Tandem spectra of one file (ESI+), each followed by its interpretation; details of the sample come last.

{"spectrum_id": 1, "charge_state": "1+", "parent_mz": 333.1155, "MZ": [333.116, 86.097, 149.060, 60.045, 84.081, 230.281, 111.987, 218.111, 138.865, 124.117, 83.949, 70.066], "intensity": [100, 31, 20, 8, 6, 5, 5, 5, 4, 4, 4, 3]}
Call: Low-mass fragments fit 86.097 C5H12N+, 84.081 C5H10N+, 70.066 C4H8N+, 60.045 C2H6NO+. Commonly read as 86.097 (leucine or isoleucine immonium), 84.081 (lysine or pipecolate immonium), though other structures fit. No formula scored well. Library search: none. Observed at 34 s.

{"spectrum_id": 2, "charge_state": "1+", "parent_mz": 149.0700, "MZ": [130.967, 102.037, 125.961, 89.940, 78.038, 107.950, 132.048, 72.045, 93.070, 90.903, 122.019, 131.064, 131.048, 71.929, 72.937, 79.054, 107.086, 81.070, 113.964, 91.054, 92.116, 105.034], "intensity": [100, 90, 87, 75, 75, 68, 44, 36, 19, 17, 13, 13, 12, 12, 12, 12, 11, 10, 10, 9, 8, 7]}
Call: Low-mass fragments fit 93.070 C7H9+, 91.054 C7H7+, 81.070 C6H9+, 79.054 C6H7+, 72.045 C3H6NO+. No formula scored well. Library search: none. Observed at 148 s.

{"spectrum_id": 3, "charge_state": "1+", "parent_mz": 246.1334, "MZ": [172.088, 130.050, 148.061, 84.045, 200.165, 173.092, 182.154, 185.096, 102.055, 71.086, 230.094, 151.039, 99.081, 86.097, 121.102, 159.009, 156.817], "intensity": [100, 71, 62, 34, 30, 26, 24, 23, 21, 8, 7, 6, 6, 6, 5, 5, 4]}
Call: Likely formula C11H19NO5 ([M+H]+, ion C11H20NO5+). Observed at 170 s.

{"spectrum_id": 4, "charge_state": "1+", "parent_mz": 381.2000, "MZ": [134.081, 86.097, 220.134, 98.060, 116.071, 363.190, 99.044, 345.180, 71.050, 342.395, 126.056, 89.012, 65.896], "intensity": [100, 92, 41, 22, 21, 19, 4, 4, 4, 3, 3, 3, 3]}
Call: Precursor loses H2O to 363.190. Low-mass fragments fit 134.081 C5H12NO3+, 116.071 C5H10NO2+, 98.060 C5H8NO+, 86.097 C5H12N+. Commonly read as 86.097 (leucine or isoleucine immonium), though other structures fit. Formula candidates: C17H30N2NaO6+ (87% of fragment height). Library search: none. Observed at 190 s.

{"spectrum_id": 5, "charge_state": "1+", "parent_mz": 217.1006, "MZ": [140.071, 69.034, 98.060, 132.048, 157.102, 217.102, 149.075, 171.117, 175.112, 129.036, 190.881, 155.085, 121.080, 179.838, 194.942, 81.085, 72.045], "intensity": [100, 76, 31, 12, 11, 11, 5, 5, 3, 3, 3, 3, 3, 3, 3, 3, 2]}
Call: Likely formula C9H16N2O2S ([M+H]+, ion C9H17N2O2S+). Observed at 192 s.
Fragment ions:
- 217.102 precursor
- 149.075 C5H13N2OS+
- 140.071 C7H10NO2+
- 132.048 C5H10NOS+
- 98.060 C5H8NO+
- 69.034 C4H5O+

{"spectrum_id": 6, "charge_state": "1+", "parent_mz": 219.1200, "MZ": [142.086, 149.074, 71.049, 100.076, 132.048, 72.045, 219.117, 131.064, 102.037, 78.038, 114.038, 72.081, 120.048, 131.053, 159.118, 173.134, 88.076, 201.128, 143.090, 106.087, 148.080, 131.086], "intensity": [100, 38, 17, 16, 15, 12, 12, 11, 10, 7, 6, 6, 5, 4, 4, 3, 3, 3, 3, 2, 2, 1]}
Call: Low-mass fragments fit 142.086 C7H12NO2+, 100.076 C5H10NO+, 72.045 C3H6NO+. No formula scored well. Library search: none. Observed at 202 s.

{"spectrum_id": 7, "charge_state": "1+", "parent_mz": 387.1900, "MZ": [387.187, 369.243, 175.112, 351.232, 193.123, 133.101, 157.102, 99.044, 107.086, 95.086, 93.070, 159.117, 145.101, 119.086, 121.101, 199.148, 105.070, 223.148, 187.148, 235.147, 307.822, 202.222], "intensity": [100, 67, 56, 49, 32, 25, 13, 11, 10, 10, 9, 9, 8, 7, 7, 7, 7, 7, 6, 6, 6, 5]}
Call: Low-mass fragments fit 159.117 C12H15+, 157.102 C12H13+, 145.101 C11H13+, 133.101 C10H13+, 121.101 C9H13+, 119.086 C9H11+, 107.086 C8H11+, 105.070 C8H9+, 99.044 C5H7O2+, 95.086 C7H11+, 93.070 C7H9+. No formula scored well. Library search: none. Observed at 221 s.

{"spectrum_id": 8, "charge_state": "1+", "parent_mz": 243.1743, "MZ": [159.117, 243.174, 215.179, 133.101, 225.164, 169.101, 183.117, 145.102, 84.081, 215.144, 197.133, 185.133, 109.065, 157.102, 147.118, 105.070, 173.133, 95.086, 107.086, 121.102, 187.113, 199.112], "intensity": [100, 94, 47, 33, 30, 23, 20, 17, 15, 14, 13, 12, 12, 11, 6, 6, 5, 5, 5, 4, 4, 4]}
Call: Precursor loses H2O to 225.164, CO to 215.179, C2H4 to 215.144, C2H6O to 197.133. Low-mass fragments fit 173.133 C13H17+, 169.101 C13H13+, 159.117 C12H15+, 157.102 C12H13+, 147.118 C11H15+, 145.102 C11H13+, 133.101 C10H13+, 109.065 C7H9O+, 105.070 C8H9+. No formula scored well. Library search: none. Observed at 246 s.

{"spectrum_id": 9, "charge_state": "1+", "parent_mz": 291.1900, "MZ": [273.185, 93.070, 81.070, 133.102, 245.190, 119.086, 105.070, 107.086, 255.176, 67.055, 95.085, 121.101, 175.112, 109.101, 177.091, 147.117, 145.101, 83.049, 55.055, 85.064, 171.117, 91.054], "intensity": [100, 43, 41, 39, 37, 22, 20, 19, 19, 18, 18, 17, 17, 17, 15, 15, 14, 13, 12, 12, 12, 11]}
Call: Low-mass fragments fit 171.117 C13H15+, 147.117 C11H15+, 145.101 C11H13+, 133.102 C10H13+, 121.101 C9H13+, 119.086 C9H11+, 109.101 C8H13+, 107.086 C8H11+, 105.070 C8H9+, 95.085 C7H11+, 93.070 C7H9+, 91.054 C7H7+, 83.049 C5H7O+, 81.070 C6H9+, 67.055 C5H7+, 55.055 C4H7+. No formula scored well. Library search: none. Observed at 247 s.

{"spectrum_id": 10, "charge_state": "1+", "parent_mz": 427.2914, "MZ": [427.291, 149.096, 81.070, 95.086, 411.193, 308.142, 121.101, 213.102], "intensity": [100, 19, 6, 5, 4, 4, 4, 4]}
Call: Low-mass fragments fit 149.096 C10H13O+, 121.101 C9H13+, 95.086 C7H11+, 81.070 C6H9+. Formula candidates: C21H39N4O5+ (76% of fragment height). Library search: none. Observed at 389 s.

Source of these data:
Sample origin: Rattus norvegicus
Mass spectrometer: Q Exactive
Study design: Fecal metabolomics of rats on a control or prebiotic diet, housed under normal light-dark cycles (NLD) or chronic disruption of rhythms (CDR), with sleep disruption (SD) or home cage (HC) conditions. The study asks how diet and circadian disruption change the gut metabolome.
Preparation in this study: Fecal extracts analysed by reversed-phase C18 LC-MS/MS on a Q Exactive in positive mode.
Setting: chronic disruption of rhythms
Treatment: prebiotic diet
Material: feces
Dataset: ONR Primary - Rat - fecal
Tags: ONR, Stool, metabolomics, sleep, GNPS
